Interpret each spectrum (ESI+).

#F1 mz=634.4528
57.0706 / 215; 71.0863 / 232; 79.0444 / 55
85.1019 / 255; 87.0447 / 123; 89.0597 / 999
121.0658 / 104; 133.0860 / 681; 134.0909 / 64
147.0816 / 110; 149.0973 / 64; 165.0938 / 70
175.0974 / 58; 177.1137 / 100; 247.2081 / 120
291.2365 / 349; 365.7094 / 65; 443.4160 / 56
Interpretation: [M+NH4]+ of C33H60O10; best candidate, uncertain: Nonoxynol-9, CCCCCCCCCc1ccc(OCCOCCOCCOCCOCCOCCOCCOCCOCCO)cc1. (p = 0.53). RT 5.1 min.
Chance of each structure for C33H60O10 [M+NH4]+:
53% Nonoxynol-9, CCCCCCCCCc1ccc(OCCOCCOCCOCCOCCOCCOCCOCCOCCO)cc1
8% CCCCCCC(C)(C)c1ccc(OCCOCCOCCOCCOCCOCCOCCOCCOCCO)cc1
6% CCC(C)CC(C)(CC)c1ccc(OCCOCCOCCOCCOCCOCCOCCOCCOCCO)cc1
6% CCC(C)CCC(CC)c1ccc(OCCOCCOCCOCCOCCOCCOCCOCCOCCO)cc1
27% other
Peak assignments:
57.0706: C4H9+
71.0863: C5H11+
85.1019: C6H13+
87.0447: C4H7O2+
89.0597: C4H9O2+
121.0658: C8H9O+
133.0860: C6H13O3+
147.0816: C10H11O+
149.0973: C10H13O+
175.0974: C8H15O4+
177.1137: C8H17O4+

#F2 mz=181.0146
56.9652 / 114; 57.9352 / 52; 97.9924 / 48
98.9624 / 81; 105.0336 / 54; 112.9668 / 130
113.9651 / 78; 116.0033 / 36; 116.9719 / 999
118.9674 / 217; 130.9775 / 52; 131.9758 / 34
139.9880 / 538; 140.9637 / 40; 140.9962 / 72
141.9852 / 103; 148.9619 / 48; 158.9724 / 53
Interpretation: Likely inorganic or metal-containing ion. (p = 0.80). RT 5.1 min.

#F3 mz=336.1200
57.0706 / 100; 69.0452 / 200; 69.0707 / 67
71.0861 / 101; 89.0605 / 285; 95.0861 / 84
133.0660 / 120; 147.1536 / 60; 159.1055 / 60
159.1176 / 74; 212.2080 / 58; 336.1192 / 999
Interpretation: [M+Na]+ of C18H19NO4, probably Coumarin 314, CCOC(=O)c1cc2cc3c4c(c2oc1=O)CCCN4CCC3. This ion alone may not settle the call. (p = 0.89). RT 5.2 min.
Peak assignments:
57.0706: C4H9+
69.0707: C5H9+
71.0861: C5H11+
95.0861: C7H11+
133.0660: C9H9O+
159.1176: C12H15+
336.1192: C18H19NNaO4+ (precursor)

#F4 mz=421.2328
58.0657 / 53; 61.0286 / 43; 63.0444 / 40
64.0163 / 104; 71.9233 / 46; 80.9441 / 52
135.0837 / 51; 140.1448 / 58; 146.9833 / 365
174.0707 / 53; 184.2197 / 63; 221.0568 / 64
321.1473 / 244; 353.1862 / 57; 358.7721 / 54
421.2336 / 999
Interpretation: Likely Tri(butoxyethyl)phosphate, CCCCOCCOP(=O)(OCCOCCCC)OCCOCCCC or a close isomer (C18H39O7P, [M+Na]+). RT 5.3 min.

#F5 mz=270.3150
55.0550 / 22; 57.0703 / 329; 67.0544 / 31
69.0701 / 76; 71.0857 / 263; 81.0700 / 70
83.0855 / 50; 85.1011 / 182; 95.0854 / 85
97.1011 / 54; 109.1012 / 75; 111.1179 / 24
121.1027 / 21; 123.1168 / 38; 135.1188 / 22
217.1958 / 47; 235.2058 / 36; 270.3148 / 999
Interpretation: Tentative composition C18H40N+. This scan alone may not settle the call. (p = 0.78). RT 5.3 min.
Peak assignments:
55.0550: C4H7+
57.0703: C4H9+
69.0701: C5H9+
71.0857: C5H11+
83.0855: C6H11+
85.1011: C6H13+
97.1011: C7H13+
111.1179: C8H15+
270.3148: C18H40N+ (precursor)

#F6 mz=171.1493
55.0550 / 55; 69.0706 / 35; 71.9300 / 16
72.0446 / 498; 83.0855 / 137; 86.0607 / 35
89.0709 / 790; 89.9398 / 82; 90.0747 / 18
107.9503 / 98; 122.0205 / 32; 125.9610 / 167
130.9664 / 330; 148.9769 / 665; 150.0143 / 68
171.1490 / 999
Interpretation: [M+H]+ of C9H18N2O; best candidate, uncertain: 3-Cyclohexyl-1,1-dimethylurea, CN(C)C(=O)NC1CCCCC1. (p = 0.59). RT 5.2 min.
Chance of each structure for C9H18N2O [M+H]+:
59% 3-Cyclohexyl-1,1-dimethylurea, CN(C)C(=O)NC1CCCCC1
41% other
Peak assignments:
55.0550: C4H7+
69.0706: C5H9+
72.0446: C3H6NO+ (C6H13N lost)
83.0855: C6H11+ (C3H8N2O lost)
86.0607: C4H8NO+ (C5H11N lost)
89.0709: C3H9N2O+ (C6H10 lost)
171.1490: C9H19N2O+ (precursor)

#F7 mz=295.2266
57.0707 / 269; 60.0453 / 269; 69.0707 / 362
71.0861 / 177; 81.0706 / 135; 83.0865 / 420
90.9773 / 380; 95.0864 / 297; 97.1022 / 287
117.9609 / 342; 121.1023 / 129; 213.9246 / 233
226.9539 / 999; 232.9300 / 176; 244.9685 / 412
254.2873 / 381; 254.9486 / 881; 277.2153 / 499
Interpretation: Tentative composition C18H31O3+. Much of the strong signal is not assigned to this ion. RT 5.1 min.

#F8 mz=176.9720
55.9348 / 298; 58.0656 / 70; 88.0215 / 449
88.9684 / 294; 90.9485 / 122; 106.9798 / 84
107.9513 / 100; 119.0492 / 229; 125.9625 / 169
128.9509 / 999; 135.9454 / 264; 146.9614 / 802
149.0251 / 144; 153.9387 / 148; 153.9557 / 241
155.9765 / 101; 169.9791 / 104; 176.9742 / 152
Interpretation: Likely inorganic or metal-containing ion. (p = 0.80). RT 4.9 min.

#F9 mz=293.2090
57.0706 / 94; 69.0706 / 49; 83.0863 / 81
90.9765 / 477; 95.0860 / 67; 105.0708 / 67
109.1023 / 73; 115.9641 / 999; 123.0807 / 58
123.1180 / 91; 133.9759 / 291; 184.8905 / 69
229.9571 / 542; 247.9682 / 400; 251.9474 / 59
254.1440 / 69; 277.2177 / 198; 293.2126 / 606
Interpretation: Composition C18H29O3+; not identified further. This scan alone may not settle the call. Much of the strong signal is not assigned to this ion. RT 5.1 min.

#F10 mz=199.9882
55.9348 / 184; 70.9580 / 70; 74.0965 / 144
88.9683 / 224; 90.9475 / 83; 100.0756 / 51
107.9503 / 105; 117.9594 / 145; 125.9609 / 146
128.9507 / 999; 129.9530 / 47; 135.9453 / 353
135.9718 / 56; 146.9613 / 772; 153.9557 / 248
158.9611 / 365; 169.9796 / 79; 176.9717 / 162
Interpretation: Likely inorganic or metal-containing ion. (p = 0.80). RT 5.2 min.

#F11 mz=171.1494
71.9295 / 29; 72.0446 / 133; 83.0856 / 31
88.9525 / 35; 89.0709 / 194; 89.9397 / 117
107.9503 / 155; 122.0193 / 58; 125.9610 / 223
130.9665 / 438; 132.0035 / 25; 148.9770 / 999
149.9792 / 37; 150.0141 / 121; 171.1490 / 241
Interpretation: Tentative composition C9H19N2O+. Much of the strong signal is not assigned to this ion. RT 4.9 min.

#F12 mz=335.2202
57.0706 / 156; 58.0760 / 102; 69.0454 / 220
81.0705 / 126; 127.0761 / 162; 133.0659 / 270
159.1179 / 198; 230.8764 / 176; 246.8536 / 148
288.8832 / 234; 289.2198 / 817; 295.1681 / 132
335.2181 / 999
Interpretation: Tentative composition C18H32NaO4+. This scan alone may not settle the call. RT 5.2 min.

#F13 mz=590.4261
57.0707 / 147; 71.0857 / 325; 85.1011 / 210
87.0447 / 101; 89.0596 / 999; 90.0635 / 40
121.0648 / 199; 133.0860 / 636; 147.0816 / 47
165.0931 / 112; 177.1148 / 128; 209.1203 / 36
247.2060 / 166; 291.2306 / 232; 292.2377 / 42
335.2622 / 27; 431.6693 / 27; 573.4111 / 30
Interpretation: [M+NH4]+ of C31H56O9; a weak lead is CCCCCCCCCc1ccc(OCCOCCOCCOCCOCCOCCOCCOCCO)cc1 or something close to it. Likely class: Phenol ethers. (p = 0.53). RT 5.3 min.
Chance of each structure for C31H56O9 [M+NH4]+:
42% CCCCCCCCCc1ccc(OCCOCCOCCOCCOCCOCCOCCOCCO)cc1
7% CCCCCCC(C)(C)c1ccc(OCCOCCOCCOCCOCCOCCOCCOCCO)cc1
3% CCC(C)CCC(CC)c1ccc(OCCOCCOCCOCCOCCOCCOCCOCCO)cc1
48% other
Peak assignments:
57.0707: C4H9+
71.0857: C5H11+
85.1011: C6H13+
87.0447: C4H7O2+
121.0648: C8H9O+
147.0816: C10H11O+
247.2060: C17H27O+
291.2306: C19H31O2+

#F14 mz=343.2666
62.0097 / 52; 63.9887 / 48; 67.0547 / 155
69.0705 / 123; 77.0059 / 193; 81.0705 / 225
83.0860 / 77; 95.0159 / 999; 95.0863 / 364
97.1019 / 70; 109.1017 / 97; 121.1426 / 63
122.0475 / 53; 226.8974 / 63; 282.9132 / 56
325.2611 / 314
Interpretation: Tentative composition C20H39O2S+. (p = 0.62). RT 4.9 min.
Chance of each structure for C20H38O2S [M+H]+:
16% CCCCCC=CCC=CCCCCCCCCS(=O)CCO (in silico)
84% other
Peak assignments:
67.0547: C5H7+
69.0705: C5H9+
77.0059: C2H5OS+
81.0705: C6H9+
83.0860: C6H11+
95.0159: C2H7O2S+
95.0863: C7H11+
97.1019: C7H13+
109.1017: C8H13+

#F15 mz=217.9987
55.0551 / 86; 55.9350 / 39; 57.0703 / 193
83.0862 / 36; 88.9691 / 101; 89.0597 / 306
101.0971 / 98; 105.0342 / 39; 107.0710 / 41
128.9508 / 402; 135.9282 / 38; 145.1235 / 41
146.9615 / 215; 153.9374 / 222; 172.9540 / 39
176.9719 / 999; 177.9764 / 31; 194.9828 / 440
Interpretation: Likely inorganic or metal-containing ion. (p = 0.80). RT 4.9 min.

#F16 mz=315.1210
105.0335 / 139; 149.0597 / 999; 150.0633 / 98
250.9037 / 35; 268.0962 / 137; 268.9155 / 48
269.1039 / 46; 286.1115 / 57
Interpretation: [M+H]+ of C18H18O5; best candidate, uncertain: Diethylene glycol dibenzoate, O=C(OCCOCCOC(=O)c1ccccc1)c1ccccc1. This scan alone may not settle the call. (p = 0.60). RT 4.9 min.
Chance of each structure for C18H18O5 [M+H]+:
60% Diethylene glycol dibenzoate, O=C(OCCOCCOC(=O)c1ccccc1)c1ccccc1
40% other
Peak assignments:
105.0335: C7H5O+
149.0597: C9H9O2+

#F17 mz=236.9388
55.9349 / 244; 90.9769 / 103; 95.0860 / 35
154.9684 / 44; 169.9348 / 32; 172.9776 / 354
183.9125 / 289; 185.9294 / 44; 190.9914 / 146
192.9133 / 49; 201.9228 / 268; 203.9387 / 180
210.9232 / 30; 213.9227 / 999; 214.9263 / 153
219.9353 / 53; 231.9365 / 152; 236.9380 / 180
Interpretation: Likely inorganic or metal-containing ion. (p = 0.80). RT 5.0 min.

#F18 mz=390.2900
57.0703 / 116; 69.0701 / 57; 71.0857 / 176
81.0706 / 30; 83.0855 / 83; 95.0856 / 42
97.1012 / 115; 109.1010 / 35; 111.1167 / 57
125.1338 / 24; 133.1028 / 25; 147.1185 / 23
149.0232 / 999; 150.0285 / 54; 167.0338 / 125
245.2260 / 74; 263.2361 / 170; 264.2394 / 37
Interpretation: No formula scored well. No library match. RT 5.3 min.

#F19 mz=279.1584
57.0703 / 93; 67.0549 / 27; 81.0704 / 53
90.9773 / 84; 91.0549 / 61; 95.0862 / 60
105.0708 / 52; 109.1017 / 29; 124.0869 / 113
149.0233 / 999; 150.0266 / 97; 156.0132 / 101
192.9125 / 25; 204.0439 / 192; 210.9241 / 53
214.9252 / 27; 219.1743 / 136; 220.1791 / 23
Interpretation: [M+H]+ of C16H22O4; a weak lead is Dibutyl phthalate, CCCCOC(=O)c1ccccc1C(=O)OCCCC or something close to it. Likely class: Benzene and substituted derivatives. (p = 0.56). RT 5.2 min.
Chance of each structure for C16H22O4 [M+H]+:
12% Dibutyl phthalate, CCCCOC(=O)c1ccccc1C(=O)OCCCC
9% 2-O-butan-2-yl 1-O-butyl benzene-1,2-dicarboxylate, CCCCOC(=O)c1ccccc1C(=O)OC(C)CC
6% Octyl hydrogen phthalate, CCCCCCCCOC(=O)c1ccccc1C(=O)O
5% 1-O-butyl 2-O-tert-butyl benzene-1,2-dicarboxylate, CCCCOC(=O)c1ccccc1C(=O)OC(C)(C)C
68% other
Peak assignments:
57.0703: C4H9+
81.0704: C6H9+
91.0549: C7H7+
95.0862: C7H11+
105.0708: C8H9+
149.0233: C8H5O3+

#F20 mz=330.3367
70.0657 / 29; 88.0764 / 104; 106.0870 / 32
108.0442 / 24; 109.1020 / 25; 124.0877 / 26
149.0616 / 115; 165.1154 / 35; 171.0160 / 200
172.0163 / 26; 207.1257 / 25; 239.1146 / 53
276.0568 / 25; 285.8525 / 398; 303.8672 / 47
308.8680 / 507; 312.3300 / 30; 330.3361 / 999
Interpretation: Composition C20H44NO2+; not identified further. Much of the strong signal is not assigned to this ion. RT 5.0 min.

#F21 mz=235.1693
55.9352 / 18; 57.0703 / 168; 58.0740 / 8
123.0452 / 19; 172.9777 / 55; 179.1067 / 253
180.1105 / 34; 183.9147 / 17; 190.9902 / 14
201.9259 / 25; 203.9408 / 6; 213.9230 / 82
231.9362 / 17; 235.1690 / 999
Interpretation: C15H23O2+; most likely C15H22O2 as [M+H]+. No structure assigned. This scan alone may not settle the call. (p = 0.80). RT 5.1 min.
Chance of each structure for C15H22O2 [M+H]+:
20% 3,5-Ditert-butyl-4-hydroxybenzaldehyde, CC(C)(C)c1cc(C=O)cc(C(C)(C)C)c1O
15% Petasol, C=C(C)C1CC2(C)C(=CC1=O)CCC(O)C2C
6% 3,5-Di-tert-butylsalicylaldehyde, CC(C)(C)c1cc(C=O)c(O)c(C(C)(C)C)c1
59% other
Peak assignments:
57.0703: C4H9+
123.0452: C7H7O2+
179.1067: C11H15O2+ (C4H8 lost)
235.1690: C15H23O2+ (precursor)

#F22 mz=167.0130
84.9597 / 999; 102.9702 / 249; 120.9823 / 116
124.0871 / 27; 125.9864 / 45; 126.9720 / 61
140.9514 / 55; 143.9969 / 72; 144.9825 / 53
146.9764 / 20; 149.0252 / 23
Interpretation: Likely inorganic or metal-containing ion. (p = 0.80). RT 5.1 min.

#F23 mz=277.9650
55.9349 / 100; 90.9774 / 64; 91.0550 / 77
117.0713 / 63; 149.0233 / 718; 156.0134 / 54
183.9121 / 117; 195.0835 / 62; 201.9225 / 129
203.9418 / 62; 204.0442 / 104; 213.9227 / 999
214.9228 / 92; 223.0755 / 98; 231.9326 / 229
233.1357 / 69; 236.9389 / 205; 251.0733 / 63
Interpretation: Likely inorganic or metal-containing ion. (p = 0.80). RT 5.1 min.

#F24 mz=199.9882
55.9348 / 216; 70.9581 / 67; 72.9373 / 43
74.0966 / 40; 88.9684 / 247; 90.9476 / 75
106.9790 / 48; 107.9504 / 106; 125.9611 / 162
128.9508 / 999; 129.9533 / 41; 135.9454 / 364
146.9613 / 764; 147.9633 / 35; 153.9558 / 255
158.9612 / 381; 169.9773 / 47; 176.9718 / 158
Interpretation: Likely inorganic or metal-containing ion. (p = 0.80). RT 4.8 min.

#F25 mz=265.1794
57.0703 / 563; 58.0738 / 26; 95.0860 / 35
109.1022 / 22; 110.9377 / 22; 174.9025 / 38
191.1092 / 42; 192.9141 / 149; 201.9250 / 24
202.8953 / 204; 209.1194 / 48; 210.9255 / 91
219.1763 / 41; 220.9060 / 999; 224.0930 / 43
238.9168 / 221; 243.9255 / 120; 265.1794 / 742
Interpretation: Tentative composition C12H21N6O+. This ion alone may not settle the call. Much of the strong signal is not assigned to this ion. RT 4.8 min.

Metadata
Instrument: Q Exactive
Run type: blank
Method: C18 RP-UHPLC, positive mode, Q Exactive
Project: ONR HumanStudy
